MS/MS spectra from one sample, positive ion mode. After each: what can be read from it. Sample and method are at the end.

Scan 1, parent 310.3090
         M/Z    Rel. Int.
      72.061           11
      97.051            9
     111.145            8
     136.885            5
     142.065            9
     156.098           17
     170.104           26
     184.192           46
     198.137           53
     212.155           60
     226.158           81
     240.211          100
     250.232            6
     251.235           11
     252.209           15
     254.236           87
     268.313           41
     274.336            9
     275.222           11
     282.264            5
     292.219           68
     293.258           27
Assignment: Tentative composition C20H40NO+. Much of the strong signal is not assigned to this ion. Eluted at 19.7 min.

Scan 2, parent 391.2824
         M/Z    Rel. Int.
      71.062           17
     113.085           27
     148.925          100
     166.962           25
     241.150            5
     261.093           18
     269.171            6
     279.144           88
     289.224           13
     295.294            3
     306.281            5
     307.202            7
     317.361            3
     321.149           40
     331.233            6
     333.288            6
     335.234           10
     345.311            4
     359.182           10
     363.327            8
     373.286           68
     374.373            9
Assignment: Tentative composition C24H39O4+. A better scan would help confirm this. Much of the strong signal is not assigned to this ion. Eluted at 18.9 min.

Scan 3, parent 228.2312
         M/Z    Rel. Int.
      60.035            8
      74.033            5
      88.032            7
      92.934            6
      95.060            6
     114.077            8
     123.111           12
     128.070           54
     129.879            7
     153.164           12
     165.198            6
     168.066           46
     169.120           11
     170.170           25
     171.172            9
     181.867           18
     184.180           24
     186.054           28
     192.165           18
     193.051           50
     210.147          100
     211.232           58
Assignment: Tentative composition C14H30NO+. Much of the strong signal is not assigned to this ion. Eluted at 19.2 min.

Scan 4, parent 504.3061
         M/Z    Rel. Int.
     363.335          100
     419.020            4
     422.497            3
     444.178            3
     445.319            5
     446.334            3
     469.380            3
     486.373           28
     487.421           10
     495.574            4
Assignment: The ion is C25H47NO7P+. A better scan would help confirm this. Eluted at 18.4 min.

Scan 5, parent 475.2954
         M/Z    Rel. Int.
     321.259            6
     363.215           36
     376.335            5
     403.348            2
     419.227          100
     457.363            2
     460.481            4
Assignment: The ion is C28H44O4P+. A better scan would help confirm this. Much of the strong signal is not assigned to this ion. Eluted at 19.1 min.

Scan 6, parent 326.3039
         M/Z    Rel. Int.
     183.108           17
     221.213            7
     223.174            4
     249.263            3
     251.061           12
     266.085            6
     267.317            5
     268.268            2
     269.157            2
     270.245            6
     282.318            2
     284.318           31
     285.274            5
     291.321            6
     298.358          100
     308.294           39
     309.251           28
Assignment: The ion is C20H40NO2+. Much of the strong signal is not assigned to this ion. Eluted at 18.3 min.

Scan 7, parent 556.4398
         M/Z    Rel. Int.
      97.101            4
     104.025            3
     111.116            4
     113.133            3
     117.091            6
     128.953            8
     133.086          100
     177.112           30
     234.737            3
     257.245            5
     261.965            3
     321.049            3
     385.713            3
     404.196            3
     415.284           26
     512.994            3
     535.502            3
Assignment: [M+NH4]+ of C28H58O9; a weak lead is Octaethylene glycol monododecyl ether, CCCCCCCCCCCCOCCOCCOCCOCCOCCOCCOCCOCCO or something close to it. Likely class: Organooxygen compounds. Eluted at 18.2 min.
Assigned peaks: 177.112 C8H17O4+; 133.086 C6H13O3+; 117.091 C6H13O2+
Possible structures for C28H58O9 [M+NH4]+ (probability): Octaethylene glycol monododecyl ether, CCCCCCCCCCCCOCCOCCOCCOCCOCCOCCOCCOCCO, p=0.69; none of these, p=0.31

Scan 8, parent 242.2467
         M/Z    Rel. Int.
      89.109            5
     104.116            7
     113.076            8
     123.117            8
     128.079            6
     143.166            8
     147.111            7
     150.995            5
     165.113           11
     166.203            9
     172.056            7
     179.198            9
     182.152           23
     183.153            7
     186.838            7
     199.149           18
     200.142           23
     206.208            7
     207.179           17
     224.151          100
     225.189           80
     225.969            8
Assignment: Tentative composition C15H32NO+. A better scan would help confirm this. Much of the strong signal is not assigned to this ion. Eluted at 19.7 min.

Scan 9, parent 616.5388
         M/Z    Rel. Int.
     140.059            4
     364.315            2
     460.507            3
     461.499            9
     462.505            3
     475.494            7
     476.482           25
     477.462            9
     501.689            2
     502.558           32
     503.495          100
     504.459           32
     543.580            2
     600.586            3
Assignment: Likely inorganic or metal-containing ion. A better scan would help confirm this. Eluted at 19.3 min.

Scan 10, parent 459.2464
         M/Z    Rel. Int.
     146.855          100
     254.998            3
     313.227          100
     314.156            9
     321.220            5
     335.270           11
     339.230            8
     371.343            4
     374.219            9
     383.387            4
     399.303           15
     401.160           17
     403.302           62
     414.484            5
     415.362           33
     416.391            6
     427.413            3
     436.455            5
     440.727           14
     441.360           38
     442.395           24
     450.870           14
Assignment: Tentative composition C21H41NaO7P+. A better scan would help confirm this. Eluted at 18.8 min.

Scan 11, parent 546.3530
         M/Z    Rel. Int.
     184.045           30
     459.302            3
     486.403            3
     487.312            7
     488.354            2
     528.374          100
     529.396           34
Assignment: The ion is C28H53NO7P+. A better scan would help confirm this. Much of the strong signal is not assigned to this ion. Eluted at 18.5 min.

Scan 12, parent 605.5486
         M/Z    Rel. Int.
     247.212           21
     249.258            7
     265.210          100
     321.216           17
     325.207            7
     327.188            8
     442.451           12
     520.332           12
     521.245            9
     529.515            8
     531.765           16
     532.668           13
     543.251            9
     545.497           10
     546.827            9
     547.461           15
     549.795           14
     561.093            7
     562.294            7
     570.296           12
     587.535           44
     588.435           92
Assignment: Tentative composition C39H73O4+. A better scan would help confirm this. Eluted at 18.4 min.

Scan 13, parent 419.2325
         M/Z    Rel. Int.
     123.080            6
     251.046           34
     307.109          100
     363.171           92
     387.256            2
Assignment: [M+H]+ of C24H35O4P; a weak lead is CC(C)(C)c1ccc(OP(=O)(O)Oc2ccccc2C(C)(C)C)c(C(C)(C)C)c1 or something close to it. Likely class: Organic phosphoric acids and derivatives. Eluted at 19.5 min.
Assigned peaks: 363.171 C20H28O4P+ (loss of C4H8); 307.109 C16H20O4P+; 251.046 C12H12O4P+; 123.080 C8H11O+
Possible structures for C24H35O4P [M+H]+ (probability): CC(C)(C)c1ccc(OP(=O)(O)Oc2ccccc2C(C)(C)C)c(C(C)(C)C)c1, p=0.13; CC(C)(C)c1ccc(OP(=O)(O)Oc2ccc(C(C)(C)C)cc2C(C)(C)C)cc1 (in silico), p=0.05; none of these, p=0.82

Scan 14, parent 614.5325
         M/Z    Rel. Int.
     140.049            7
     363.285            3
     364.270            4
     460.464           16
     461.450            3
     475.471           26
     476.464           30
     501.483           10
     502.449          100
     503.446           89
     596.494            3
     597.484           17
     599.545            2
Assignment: Likely inorganic or metal-containing ion. A better scan would help confirm this. Eluted at 18.6 min.

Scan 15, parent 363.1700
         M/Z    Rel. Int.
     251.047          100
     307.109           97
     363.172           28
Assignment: Ion C20H28O4P+, likely [M+H]+ of C20H27O4P; structure open. Eluted at 19.5 min.
Assigned peaks: 363.172 C20H28O4P+ precursor; 307.109 C16H20O4P+ (loss of C4H8); 251.047 C12H12O4P+
Possible structures for C20H27O4P [M+H]+ (probability): bis(4-tert-butylphenyl) hydrogen phosphate, CC(C)(C)c1ccc(OP(=O)(O)Oc2ccc(C(C)(C)C)cc2)cc1, p=0.28; bis(2-tert-butylphenyl) hydrogen phosphate, CC(C)(C)c1ccccc1OP(=O)(O)Oc1ccccc1C(C)(C)C, p=0.08; none of these, p=0.64

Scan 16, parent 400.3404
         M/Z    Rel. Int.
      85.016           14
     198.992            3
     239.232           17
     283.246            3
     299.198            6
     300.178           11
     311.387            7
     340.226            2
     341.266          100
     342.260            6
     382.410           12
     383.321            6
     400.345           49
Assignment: The ion is C23H46NO4+. Eluted at 19.2 min.

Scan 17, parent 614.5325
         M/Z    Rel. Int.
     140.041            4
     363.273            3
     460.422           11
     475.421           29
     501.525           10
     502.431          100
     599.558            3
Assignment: Tentative composition C36H72NO6+. A better scan would help confirm this. Much of the strong signal is not assigned to this ion. Eluted at 19.5 min.

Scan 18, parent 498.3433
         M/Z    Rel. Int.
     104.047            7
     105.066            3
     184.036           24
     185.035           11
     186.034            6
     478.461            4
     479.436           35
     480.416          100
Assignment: Tentative composition C24H51NO7P+. What was isolated is the M+2 isotope of that ion. Eluted at 19.0 min.

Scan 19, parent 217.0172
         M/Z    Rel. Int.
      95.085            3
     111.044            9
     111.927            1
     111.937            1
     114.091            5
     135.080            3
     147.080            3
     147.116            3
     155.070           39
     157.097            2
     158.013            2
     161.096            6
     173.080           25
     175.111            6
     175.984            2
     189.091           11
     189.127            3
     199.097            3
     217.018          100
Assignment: No confident match or formula. Eluted at 18.9 min.

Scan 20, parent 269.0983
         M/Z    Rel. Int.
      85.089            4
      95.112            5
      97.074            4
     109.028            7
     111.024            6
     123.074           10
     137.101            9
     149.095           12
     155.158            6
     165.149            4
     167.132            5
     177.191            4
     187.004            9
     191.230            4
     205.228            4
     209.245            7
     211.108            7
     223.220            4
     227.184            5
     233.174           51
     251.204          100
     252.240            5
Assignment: Tentative composition C17H17OS+. A better scan would help confirm this. Much of the strong signal is not assigned to this ion. Eluted at 19.6 min.

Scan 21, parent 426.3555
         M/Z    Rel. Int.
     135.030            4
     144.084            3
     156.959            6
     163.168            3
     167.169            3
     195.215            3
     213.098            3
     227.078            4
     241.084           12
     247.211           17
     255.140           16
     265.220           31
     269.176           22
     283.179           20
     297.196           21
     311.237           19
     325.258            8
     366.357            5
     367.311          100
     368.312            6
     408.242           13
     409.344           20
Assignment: Tentative composition C25H48NO4+. A better scan would help confirm this. Eluted at 19.4 min.

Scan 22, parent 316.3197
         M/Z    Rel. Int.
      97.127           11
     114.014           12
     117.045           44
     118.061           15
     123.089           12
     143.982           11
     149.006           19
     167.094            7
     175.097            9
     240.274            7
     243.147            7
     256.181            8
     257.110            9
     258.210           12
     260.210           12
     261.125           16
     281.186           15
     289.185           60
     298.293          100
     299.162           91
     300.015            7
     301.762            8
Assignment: Tentative composition C19H42NO2+. Much of the strong signal is not assigned to this ion. Eluted at 19.2 min.

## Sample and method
Sample origin: Homo sapiens
Mass spectrometer: LTQ Orbitrap Velos
Time: 0 hours
Treatment: MERS-CoV expressing RFP infection
Material: Calu-3 2B4 cells
Method: lipidomics, positive mode
Title: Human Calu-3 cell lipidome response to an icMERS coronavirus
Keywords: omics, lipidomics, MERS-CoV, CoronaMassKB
